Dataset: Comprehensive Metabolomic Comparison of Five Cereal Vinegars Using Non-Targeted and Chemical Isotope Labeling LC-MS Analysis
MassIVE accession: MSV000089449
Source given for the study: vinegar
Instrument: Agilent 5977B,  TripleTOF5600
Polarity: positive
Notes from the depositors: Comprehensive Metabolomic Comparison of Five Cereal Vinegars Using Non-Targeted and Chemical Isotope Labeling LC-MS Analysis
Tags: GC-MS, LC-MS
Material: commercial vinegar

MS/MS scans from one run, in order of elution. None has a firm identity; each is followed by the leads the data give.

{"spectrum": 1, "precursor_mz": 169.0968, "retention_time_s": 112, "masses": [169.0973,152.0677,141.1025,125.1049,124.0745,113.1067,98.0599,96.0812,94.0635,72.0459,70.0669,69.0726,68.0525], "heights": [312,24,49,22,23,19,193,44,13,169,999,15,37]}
Ion formula probably C8H13N2O2+. This spectrum alone may not be enough to confirm it. Some main peaks are unassigned, so the spectrum may be mixed.

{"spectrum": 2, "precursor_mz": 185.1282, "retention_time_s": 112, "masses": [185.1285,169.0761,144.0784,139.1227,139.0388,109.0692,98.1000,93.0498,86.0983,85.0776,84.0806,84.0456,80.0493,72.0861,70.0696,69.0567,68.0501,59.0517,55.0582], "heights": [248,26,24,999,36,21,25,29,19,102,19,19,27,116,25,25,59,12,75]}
Ion formula probably C9H17N2O2+. This ion alone may not settle the call. Confidence 0.69.
Fragment ions: 185.1285 precursor; 139.1227 C8H15N2+ (CH2O2 lost); 68.0501 C4H6N+

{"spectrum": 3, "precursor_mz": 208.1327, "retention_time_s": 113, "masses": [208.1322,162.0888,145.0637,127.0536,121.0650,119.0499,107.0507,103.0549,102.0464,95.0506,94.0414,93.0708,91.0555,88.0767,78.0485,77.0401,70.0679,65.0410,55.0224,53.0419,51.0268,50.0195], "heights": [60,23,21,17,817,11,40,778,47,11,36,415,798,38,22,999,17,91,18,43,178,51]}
The ion is C12H18NO2+. Confidence 1.00.
Fragment ions: 208.1322 precursor; 121.0650 C8H9O+ (C4H9NO lost); 103.0549 C8H7+; 93.0708 C7H9+; 91.0555 C7H7+

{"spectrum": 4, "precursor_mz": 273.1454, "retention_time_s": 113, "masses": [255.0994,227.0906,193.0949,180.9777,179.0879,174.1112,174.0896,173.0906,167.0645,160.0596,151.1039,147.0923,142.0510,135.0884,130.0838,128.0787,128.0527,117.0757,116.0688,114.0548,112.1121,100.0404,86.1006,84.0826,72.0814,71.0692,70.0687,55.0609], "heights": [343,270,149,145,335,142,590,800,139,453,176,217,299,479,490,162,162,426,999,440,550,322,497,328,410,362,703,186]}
Fragments with one fitting formula: 142.0510 C6H8NO3+, 114.0548 C5H8NO2+, 112.1121 C7H14N+, 100.0404 C4H6NO2+, 72.0814 C4H10N+. Formula: undetermined. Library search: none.

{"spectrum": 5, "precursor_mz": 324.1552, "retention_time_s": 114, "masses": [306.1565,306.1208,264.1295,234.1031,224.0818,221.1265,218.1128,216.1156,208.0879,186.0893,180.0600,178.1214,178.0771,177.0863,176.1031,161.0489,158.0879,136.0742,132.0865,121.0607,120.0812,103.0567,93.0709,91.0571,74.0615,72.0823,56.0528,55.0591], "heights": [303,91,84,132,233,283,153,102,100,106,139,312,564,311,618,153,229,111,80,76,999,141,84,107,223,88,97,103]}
Fragments with one fitting formula: 120.0812 C8H10N+, 93.0709 C7H9+. Possible markers: 120.0812 (phenylalanine immonium). Tentative formulas, best first: C15H22N3O5+ 0.20. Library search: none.

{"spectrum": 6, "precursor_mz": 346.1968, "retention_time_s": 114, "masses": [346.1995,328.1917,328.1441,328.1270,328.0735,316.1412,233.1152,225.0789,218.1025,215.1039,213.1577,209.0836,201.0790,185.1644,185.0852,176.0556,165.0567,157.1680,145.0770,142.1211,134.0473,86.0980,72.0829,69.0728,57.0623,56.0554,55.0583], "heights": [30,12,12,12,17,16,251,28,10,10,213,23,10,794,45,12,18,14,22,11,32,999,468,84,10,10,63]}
The ion is C15H28N3O6+. This scan alone may not settle the call. Some main peaks are unassigned, so the spectrum may be mixed.

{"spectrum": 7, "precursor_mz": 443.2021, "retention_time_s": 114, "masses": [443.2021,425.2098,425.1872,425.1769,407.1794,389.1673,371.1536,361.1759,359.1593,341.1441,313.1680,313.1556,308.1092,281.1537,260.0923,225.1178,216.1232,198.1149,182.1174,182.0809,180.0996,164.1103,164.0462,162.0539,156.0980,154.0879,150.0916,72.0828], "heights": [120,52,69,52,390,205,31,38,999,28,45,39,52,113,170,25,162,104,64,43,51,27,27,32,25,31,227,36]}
Likely formula C20H30N2O9 ([M+H]+, ion C20H31N2O9+). Likely class: Carboxylic acids and derivatives. Confidence 0.82.
Ranked candidates for C20H30N2O9 [M+H]+: CC(C)C(NCC1(O)OCC(O)C(O)C1O)C(=O)NC(Cc1ccc(O)cc1)C(=O)O (0.10); CC(C)C(NCC(=O)C(O)C(O)C(O)CO)C(=O)NC(Cc1ccc(O)cc1)C(=O)O (in silico) (0.06); other (0.84)
Fragment ions: 443.2021 precursor; 407.1794 C20H27N2O7+ (2 H2O lost); 389.1673 C17H27NO9+•; 359.1593 C19H23N2O5+ (CH8O4 lost); 281.1537 C19H21O2+; 216.1232 C10H18NO4+; 198.1149 C13H14N2+•; 182.1174 C10H16NO2+; 182.0809 C9H12NO3+; 150.0916 C9H12NO+

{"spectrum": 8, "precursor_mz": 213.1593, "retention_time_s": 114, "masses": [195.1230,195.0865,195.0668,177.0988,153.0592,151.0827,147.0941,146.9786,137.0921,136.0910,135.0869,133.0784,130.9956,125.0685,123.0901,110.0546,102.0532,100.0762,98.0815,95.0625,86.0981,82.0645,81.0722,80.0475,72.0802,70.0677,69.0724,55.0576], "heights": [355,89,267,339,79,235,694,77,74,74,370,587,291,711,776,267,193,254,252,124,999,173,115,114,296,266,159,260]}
Likely formula C11H20N2O2 ([M+H]+, ion C11H21N2O2+). Some main peaks are unassigned, so the spectrum may be mixed.

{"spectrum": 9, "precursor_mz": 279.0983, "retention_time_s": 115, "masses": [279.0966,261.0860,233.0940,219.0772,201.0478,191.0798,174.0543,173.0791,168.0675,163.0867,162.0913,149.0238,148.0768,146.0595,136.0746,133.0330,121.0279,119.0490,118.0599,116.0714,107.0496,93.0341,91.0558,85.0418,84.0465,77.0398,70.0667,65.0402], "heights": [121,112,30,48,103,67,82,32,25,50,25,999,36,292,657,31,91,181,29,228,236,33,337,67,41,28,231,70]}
Reads as metal adduct ion. Confidence 0.52.

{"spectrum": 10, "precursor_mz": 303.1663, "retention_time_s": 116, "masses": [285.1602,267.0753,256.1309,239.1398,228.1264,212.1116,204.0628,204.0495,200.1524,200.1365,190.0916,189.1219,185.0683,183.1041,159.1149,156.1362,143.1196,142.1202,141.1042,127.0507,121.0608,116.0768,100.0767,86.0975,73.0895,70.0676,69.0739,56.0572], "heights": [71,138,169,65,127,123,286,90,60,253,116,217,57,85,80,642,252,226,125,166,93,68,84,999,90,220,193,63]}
Ion formula probably C12H23N4O5+. This spectrum alone may not be enough to confirm it. Confidence 0.65.
Ranked candidates for C12H22N4O5 [M+H]+: Gly-Val-Gln, CC(C)C(NC(=O)CN)C(=O)NC(CCC(N)=O)C(=O)O (0.21); Val-Gly-Gln, CC(C)C(N)C(=O)NCC(=O)NC(CCC(N)=O)C(=O)O (0.03); other (0.76)
Fragment ions: 256.1309 C11H18N3O4+ (CH5NO lost); 204.0628 C6H10N3O5+ (C6H13N lost); 185.0683 C6H9N4O3+; 127.0507 C5H7N2O2+; 121.0608 C3H9N2O3+; 100.0767 C5H10NO+; 86.0975 C5H12N+

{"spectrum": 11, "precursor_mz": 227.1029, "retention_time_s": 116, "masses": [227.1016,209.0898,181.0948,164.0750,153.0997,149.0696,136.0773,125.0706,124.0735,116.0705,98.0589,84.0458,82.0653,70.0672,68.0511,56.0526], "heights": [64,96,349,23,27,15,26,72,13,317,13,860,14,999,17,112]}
Ion formula probably C10H15N2O4+. This ion alone may not settle the call.

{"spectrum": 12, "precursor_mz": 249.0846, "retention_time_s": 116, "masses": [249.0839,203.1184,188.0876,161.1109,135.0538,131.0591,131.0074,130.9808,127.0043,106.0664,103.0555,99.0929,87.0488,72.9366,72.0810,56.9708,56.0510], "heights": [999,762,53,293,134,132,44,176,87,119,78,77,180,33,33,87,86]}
The ion is C10H14N2NaO4+. This ion alone may not settle the call.

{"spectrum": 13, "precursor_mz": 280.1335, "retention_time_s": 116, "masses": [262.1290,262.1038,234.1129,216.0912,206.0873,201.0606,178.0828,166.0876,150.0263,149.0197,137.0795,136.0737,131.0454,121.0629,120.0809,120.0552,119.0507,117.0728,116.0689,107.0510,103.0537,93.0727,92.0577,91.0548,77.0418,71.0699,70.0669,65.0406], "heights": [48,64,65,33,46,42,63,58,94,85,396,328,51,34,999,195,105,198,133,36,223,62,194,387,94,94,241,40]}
Fragments with one fitting formula: 166.0876 C9H12NO2+, 120.0809 C8H10N+, 91.0548 C7H7+. Possible markers: 120.0809 (phenylalanine immonium), 91.0548 (benzyl or tropylium). Formula: undetermined. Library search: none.

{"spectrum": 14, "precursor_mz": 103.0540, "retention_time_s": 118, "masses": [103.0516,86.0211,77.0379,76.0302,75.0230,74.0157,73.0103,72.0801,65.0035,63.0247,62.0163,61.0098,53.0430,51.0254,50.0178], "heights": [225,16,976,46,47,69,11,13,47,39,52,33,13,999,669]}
The ion is C8H7+. May be an in-source fragment. Some main peaks are unassigned, so the spectrum may be mixed.

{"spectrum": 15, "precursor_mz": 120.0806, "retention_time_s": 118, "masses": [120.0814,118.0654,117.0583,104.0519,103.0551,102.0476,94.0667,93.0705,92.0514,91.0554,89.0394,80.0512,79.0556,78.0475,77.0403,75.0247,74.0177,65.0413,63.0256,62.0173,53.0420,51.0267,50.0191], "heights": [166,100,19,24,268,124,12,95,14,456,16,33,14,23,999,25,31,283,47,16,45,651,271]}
The ion is C8H10N+. This ion alone may not settle the call. Some main peaks are unassigned, so the spectrum may be mixed.

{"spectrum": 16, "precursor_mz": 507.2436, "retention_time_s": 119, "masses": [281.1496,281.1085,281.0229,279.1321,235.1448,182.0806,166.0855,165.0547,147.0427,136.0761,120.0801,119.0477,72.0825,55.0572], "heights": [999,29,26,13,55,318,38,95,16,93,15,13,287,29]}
Ion formula probably C24H35N4O8+. Confidence 0.64.
Fragment ions: 281.1496 C14H21N2O4+; 235.1448 C13H19N2O2+; 182.0806 C9H12NO3+; 165.0547 C9H9O3+; 136.0761 C8H10NO+

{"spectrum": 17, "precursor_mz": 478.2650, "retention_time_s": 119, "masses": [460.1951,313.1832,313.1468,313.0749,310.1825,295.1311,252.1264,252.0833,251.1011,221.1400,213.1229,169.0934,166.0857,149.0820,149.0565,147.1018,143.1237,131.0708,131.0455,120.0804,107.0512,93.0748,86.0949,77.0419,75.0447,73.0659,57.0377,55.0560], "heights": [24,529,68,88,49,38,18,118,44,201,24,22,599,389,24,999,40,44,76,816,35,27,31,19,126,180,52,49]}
Fragments with one fitting formula: 120.0804 C8H10N+, 75.0447 C3H7O2+, 73.0659 C4H9O+. Possible markers: 120.0804 (phenylalanine immonium). Formula: undetermined. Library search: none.

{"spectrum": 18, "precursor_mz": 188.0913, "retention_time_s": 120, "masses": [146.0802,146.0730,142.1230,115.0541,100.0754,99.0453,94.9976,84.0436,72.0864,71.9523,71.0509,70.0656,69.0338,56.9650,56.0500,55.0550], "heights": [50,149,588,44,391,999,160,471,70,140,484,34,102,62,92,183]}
Likely formula C8H13NO4 ([M+H]+, ion C8H14NO4+). Confidence 0.81.
Fragment ions: 100.0754 C5H10NO+ (C3H4O3 lost); 99.0453 C5H7O2+ (C3H7NO2 lost); 84.0436 C4H6NO+; 69.0338 C4H5O+; 56.0500 C3H6N+; 55.0550 C4H7+

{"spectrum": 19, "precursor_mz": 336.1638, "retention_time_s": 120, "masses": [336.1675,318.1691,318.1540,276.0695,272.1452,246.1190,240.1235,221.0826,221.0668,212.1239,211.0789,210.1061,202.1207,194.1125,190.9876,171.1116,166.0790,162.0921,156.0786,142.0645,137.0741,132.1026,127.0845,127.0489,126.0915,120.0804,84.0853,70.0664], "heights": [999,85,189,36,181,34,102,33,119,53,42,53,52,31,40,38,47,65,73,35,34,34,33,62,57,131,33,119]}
Neutral losses: H2O to 318.1540. Fragments with one fitting formula: 120.0804 C8H10N+. Possible markers: 120.0804 (phenylalanine immonium). Formula: undetermined. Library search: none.
